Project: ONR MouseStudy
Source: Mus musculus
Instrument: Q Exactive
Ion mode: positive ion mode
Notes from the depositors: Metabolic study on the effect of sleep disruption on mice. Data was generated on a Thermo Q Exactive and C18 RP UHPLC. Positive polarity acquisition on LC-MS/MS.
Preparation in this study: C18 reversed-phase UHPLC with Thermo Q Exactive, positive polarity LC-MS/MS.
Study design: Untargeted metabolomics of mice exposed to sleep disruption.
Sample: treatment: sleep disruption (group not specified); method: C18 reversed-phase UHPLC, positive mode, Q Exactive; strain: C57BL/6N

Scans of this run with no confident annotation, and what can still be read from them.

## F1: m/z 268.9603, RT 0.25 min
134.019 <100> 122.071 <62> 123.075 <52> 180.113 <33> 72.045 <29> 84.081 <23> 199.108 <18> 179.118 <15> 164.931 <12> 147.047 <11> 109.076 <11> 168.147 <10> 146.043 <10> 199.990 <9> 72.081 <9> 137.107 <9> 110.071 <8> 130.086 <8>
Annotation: No confident match or formula.

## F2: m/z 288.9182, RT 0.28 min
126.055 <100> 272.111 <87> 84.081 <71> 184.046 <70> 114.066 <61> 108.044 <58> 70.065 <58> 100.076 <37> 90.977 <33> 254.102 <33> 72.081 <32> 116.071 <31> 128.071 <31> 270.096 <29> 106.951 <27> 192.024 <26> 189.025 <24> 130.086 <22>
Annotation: Likely inorganic or metal-containing ion. This scan alone may not settle the call.

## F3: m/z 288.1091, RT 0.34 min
288.107 <100> [C12H18NO7+ (precursor)] 126.055 <28> [C6H8NO2+] 84.081 <27> [C5H10N+] 114.066 <24> 70.065 <20> [C4H8N+] 270.096 <17> [C12H16NO6+ (loss of H2O)] 167.034 <13> [C8H7O4+] 271.127 <12> 108.045 <12> [C6H6NO+] 147.044 <11> [C9H7O2+] 116.071 <10> [C5H10NO2+] 252.086 <9> [C12H14NO5+ (loss of 2 H2O)] 97.028 <9> [C5H5O2+] 127.039 <9> [C6H7O3+] 128.071 <8> [C6H10NO2+] 130.086 <8> [C6H12NO2+] 210.076 <7> [C10H12NO4+ (loss of C2H6O3)] 224.091 <7> [C11H14NO4+ (loss of CH2O2 + H2O)]
Annotation: Tentative composition C12H18NO7+.

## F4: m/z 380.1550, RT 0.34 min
380.155 <100> [C15H26NO10+ (precursor)] 84.081 <91> [C5H10N+] 362.145 <85> [C15H24NO9+ (loss of H2O)] 81.034 <64> [C5H5O+] 171.077 <62> 344.133 <61> [C15H22NO8+ (loss of 2 H2O)] 130.086 <45> [C6H12NO2+] 70.065 <42> [C4H8N+] 362.107 <38> 111.044 <36> [C6H7O2+] 128.070 <36> [C6H10NO2+] 361.121 <34> 84.044 <31> [C4H6NO+] 361.165 <30> 295.092 <30> 97.028 <30> [C5H5O2+] 180.066 <29> [C9H10NO3+] 85.029 <29> [C4H5O2+]
Annotation: Tentative composition C15H26NO10+. Another ion of the same compound would help confirm this.

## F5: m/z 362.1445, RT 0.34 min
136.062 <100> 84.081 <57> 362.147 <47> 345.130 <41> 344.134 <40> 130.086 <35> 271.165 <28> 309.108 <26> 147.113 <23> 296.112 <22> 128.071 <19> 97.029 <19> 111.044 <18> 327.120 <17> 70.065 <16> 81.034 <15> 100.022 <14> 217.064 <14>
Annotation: Tentative composition C15H24NO9+. Another ion of the same compound would help confirm this.

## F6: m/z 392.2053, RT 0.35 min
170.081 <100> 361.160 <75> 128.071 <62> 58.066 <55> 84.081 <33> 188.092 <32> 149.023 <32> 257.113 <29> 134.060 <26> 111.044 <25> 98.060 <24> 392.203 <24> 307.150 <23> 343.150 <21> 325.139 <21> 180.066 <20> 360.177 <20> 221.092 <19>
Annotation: Fragments with one fitting formula: 84.081 C5H10N+, 58.066 C3H8N+. Possible markers: 84.081 (lysine or pipecolate immonium).

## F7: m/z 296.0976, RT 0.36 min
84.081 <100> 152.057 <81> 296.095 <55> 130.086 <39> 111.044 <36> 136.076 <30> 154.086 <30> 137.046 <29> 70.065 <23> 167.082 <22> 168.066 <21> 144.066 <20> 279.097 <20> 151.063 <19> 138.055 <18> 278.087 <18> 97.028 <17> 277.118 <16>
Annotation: Neutral losses: H2O to 278.087. Fragments with one fitting formula: 144.066 C6H10NO3+, 84.081 C5H10N+, 70.065 C4H8N+. Possible markers: 84.081 (lysine or pipecolate immonium), 70.065 (proline immonium). Candidate ion formulas, none certain: C11H22NO4S2+ (88% of fragment height).

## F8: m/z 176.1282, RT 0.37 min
176.128 <100> [C8H18NO3+ (precursor)] 140.107 <54> [C8H14NO+ (loss of 2 H2O)] 101.060 <35> [C5H9O2+ (loss of C3H9NO)] 158.118 <20> [C8H16NO2+ (loss of H2O)] 112.112 <19> [C7H14N+ (loss of CH2O2 + H2O)] 76.076 <15> [C3H10NO+] 58.066 <14> [C3H8N+] 55.055 <11> [C4H7+] 116.071 <11> [C5H10NO2+ (loss of C3H8O)] 72.081 <10> [C4H10N+] 70.065 <7> [C4H8N+] 98.060 <7> [C5H8NO+ (loss of C3H10O2)] 83.049 <6> [C5H7O+ (loss of C3H11NO2)] 102.091 <6> [C5H12NO+ (loss of C3H6O2)] 84.081 <5> [C5H10N+ (loss of C3H8O3)] 141.110 <5> 87.044 <4> [C4H7O2+ (loss of C4H11NO)] 140.071 <4>
Annotation: [M+H]+ of C8H17NO3; best candidate, uncertain: 5-(2-hydroxypropylamino)pentanoic acid, CC(O)CNCCCCC(=O)O.
Ranked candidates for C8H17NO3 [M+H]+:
  0.60 5-(2-hydroxypropylamino)pentanoic acid, CC(O)CNCCCCC(=O)O
  0.09 5-(3-hydroxypropylamino)pentanoic acid, O=C(O)CCCCNCCCO
  0.31 something else

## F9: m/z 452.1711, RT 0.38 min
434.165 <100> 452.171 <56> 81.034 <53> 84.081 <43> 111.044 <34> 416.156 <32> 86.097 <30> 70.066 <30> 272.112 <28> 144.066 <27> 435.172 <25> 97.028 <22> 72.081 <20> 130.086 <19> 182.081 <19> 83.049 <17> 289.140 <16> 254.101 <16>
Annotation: Fragments with one fitting formula: 144.066 C6H10NO3+, 86.097 C5H12N+, 84.081 C5H10N+, 72.081 C4H10N+, 70.066 C4H8N+. Possible markers: 86.097 (leucine or isoleucine immonium), 84.081 (lysine or pipecolate immonium), 70.066 (proline immonium).

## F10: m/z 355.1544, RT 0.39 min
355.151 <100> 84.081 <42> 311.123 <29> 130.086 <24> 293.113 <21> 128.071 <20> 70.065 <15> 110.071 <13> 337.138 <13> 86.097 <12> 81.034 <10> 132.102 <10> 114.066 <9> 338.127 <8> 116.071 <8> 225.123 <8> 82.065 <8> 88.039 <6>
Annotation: Neutral losses: NH3 to 338.127. Fragments with one fitting formula: 116.071 C5H10NO2+, 88.039 C3H6NO2+, 86.097 C5H12N+, 84.081 C5H10N+, 82.065 C5H8N+, 70.065 C4H8N+. Possible markers: 86.097 (leucine or isoleucine immonium), 84.081 (lysine or pipecolate immonium), 70.065 (proline immonium).

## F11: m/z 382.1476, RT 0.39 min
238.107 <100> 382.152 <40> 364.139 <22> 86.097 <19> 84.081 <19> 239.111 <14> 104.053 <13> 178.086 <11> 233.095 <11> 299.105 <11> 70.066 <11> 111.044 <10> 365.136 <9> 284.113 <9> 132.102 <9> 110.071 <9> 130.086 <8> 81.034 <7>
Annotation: Fragments with one fitting formula: 86.097 C5H12N+, 84.081 C5H10N+, 81.034 C5H5O+, 70.066 C4H8N+. Possible markers: 86.097 (leucine or isoleucine immonium), 84.081 (lysine or pipecolate immonium).

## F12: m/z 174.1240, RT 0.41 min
174.124 <100> [C7H16N3O2+ (precursor)] 87.044 <20> [C4H7O2+ (loss of C3H9N3)] 71.061 <14> [C3H7N2+] 104.071 <13> [C4H10NO2+ (loss of C3H6N2)] 72.081 <12> [C4H10N+] 57.045 <11> [C2H5N2+] 128.071 <9> [C6H10NO2+ (loss of CH6N2)] 86.097 <9> [C5H12N+ (loss of C2H4N2O2)] 118.086 <9> [C5H12NO2+ (loss of C2H4N2)] 129.102 <9> [C6H13N2O+ (loss of CH3NO)] 86.060 <9> [C4H8NO+ (loss of C3H8N2O)] 156.066 <7> 70.065 <5> [C4H8N+] 114.055 <5> [C5H8NO2+ (loss of C2H8N2)] 143.081 <5> [C6H11N2O2+ (loss of CH5N)] 56.965 <4> 128.107 <4> 111.044 <3>
Annotation: Ion C7H16N3O2+, likely [M+H]+ of C7H15N3O2; structure open. Likely class: Carboxylic acids and derivatives.
Ranked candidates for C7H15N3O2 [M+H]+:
  0.05 CN=C(N)NC(C(=O)O)C(C)C (in silico)
  0.04 CN=C(NC)NCCCC(=O)O (in silico)
  0.04 NIO, CC(=N)NCCCC(N)C(=O)O
  0.87 something else

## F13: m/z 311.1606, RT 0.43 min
118.086 <100> [C5H12NO2+] 70.065 <97> [C4H8N+] 311.161 <96> [C15H23N2O5+ (precursor)] 84.081 <80> [C5H10N+] 150.055 <68> [C8H8NO2+] 194.081 <64> [C10H12NO3+] 213.123 <53> [C10H17N2O3+ (loss of C5H6O2)] 199.108 <35> [C9H15N2O3+] 136.076 <34> [C8H10NO+] 60.056 <34> 116.071 <32> [C5H10NO2+] 101.060 <32> [C5H9O2+] 111.044 <26> [C6H7O2+] 130.086 <25> [C6H12NO2+] 114.066 <22> 87.044 <20> [C4H7O2+] 86.097 <19> [C5H12N+] 140.070 <18> [C7H10NO2+]
Annotation: Tentative composition C15H23N2O5+. The call may need more than this one scan.

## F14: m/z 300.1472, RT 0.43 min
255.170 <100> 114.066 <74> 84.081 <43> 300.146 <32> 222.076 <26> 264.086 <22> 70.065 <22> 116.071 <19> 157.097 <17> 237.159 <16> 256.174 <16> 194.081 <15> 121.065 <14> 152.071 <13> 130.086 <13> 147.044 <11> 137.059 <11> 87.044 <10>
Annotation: Fragments with one fitting formula: 116.071 C5H10NO2+, 87.044 C4H7O2+, 84.081 C5H10N+, 70.065 C4H8N+. Possible markers: 84.081 (lysine or pipecolate immonium), 70.065 (proline immonium).

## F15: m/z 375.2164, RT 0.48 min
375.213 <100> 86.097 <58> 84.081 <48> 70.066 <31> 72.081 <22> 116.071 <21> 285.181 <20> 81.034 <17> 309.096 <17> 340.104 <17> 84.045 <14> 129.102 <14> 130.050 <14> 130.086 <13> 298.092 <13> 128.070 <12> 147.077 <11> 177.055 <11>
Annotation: Fragments with one fitting formula: 130.050 C5H8NO3+, 116.071 C5H10NO2+, 86.097 C5H12N+, 84.081 C5H10N+, 84.045 C4H6NO+, 81.034 C5H5O+, 72.081 C4H10N+, 70.066 C4H8N+. Possible markers: 86.097 (leucine or isoleucine immonium), 84.081 (lysine or pipecolate immonium), 84.045 (glutamate or glutamine fragment).

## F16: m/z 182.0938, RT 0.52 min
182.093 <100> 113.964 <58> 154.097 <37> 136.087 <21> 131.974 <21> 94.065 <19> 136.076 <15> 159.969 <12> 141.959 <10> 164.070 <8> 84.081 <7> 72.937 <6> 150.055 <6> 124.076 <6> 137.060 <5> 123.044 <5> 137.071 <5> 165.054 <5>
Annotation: Fragments with one fitting formula: 94.065 C6H8N+, 84.081 C5H10N+.

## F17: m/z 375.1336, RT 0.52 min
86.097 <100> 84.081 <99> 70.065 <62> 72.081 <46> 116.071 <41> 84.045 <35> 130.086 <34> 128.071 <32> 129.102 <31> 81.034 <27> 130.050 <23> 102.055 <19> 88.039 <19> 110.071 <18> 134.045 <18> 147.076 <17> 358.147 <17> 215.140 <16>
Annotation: Fragments with one fitting formula: 147.076 C5H11N2O3+, 130.050 C5H8NO3+, 116.071 C5H10NO2+, 102.055 C4H8NO2+, 88.039 C3H6NO2+, 86.097 C5H12N+, 84.081 C5H10N+, 84.045 C4H6NO+, 72.081 C4H10N+, 70.065 C4H8N+. Possible markers: 86.097 (leucine or isoleucine immonium), 84.081 (lysine or pipecolate immonium), 84.045 (glutamate or glutamine fragment). Candidate ion formulas, none certain: C22H19N2O4+ (85% of fragment height).

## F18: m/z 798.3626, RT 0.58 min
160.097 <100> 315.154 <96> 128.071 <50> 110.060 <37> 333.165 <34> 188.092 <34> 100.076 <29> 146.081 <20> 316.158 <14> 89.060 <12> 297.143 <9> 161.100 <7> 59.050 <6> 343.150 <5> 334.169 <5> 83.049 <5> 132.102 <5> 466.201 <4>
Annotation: Fragments with one fitting formula: 146.081 C6H12NO3+, 89.060 C4H9O2+, 59.050 C3H7O+.

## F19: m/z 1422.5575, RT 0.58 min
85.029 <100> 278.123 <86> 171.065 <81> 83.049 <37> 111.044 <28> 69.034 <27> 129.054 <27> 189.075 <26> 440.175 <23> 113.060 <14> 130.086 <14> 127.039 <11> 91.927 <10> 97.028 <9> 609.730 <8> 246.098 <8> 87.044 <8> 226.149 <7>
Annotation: Fragments with one fitting formula: 87.044 C4H7O2+, 85.029 C4H5O2+.

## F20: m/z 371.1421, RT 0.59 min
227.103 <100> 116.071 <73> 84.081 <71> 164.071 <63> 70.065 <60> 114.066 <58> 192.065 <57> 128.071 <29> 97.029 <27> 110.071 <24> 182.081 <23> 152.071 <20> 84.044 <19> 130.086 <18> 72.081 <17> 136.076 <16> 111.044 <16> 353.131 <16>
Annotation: Neutral losses: H2O to 353.131. Fragments with one fitting formula: 116.071 C5H10NO2+, 84.081 C5H10N+, 84.044 C4H6NO+, 72.081 C4H10N+, 70.065 C4H8N+. Possible markers: 84.081 (lysine or pipecolate immonium), 84.044 (glutamate or glutamine fragment), 70.065 (proline immonium).

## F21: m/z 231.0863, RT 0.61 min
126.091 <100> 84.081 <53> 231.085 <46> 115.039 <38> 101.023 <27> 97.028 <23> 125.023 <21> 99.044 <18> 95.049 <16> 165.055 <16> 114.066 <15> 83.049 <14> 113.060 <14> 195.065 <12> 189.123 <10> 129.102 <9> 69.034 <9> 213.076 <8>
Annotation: Neutral losses: 2 H2O to 195.065, C5H8O4 to 99.044. Fragments with one fitting formula: 115.039 C5H7O3+, 101.023 C4H5O3+, 84.081 C5H10N+, 69.034 C4H5O+. Possible markers: 84.081 (lysine or pipecolate immonium).

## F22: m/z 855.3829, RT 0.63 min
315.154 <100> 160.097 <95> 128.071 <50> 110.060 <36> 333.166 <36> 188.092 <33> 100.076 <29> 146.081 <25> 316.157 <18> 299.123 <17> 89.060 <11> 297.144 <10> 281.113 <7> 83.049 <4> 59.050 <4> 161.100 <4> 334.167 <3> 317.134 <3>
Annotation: Fragments with one fitting formula: 146.081 C6H12NO3+, 89.060 C4H9O2+.

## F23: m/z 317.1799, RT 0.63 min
188.103 <100> [C7H14N3O3+] 146.081 <30> [C6H12NO3+] 145.086 <28> [C7H13O3+] 86.097 <22> [C5H12N+] 84.081 <15> [C5H10N+] 70.065 <14> [C4H8N+] 201.033 <11> 71.049 <10> [C4H7O+] 72.081 <10> [C4H10N+] 116.071 <10> [C5H10NO2+] 189.106 <8> 130.086 <8> [C6H12NO2+] 159.077 <6> [C6H11N2O3+] 100.076 <6> [C5H10NO+] 143.118 <6> [C7H15N2O+] 185.165 <5> [C10H21N2O+] 201.123 <5> [C9H17N2O3+] 115.039 <5> [C5H7O3+]
Annotation: Ion C13H25N4O5+, likely [M+H]+ of C13H24N4O5; structure open. This scan alone may not settle the call.

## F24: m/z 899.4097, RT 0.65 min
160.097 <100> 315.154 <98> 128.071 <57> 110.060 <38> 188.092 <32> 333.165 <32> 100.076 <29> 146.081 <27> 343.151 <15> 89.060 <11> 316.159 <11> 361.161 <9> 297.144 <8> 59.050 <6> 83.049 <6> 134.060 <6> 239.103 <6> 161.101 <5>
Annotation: Fragments with one fitting formula: 146.081 C6H12NO3+, 89.060 C4H9O2+, 59.050 C3H7O+.

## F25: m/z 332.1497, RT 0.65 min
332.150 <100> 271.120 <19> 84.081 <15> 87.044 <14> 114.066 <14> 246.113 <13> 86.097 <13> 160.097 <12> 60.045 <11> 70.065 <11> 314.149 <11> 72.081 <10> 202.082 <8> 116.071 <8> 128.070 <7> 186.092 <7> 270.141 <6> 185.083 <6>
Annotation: Neutral losses: C6H10O4 to 186.092. Candidate ion formulas, none certain: C18H22NO5+ (77% of fragment height). Top candidate: [M+H]+ of C18H21NO5. If C18H22NO5+: peaks explained: 246.113 C14H16NO3+, 186.092 C12H12NO+, 160.097 C7H14NO3+, 128.070 C6H10NO2+, 116.071 C5H10NO2+, 87.044 C4H7O2+, 86.097 C5H12N+, 84.081 C5H10N+, 72.081 C4H10N+, 70.065 C4H8N+, 60.045 C2H6NO+.
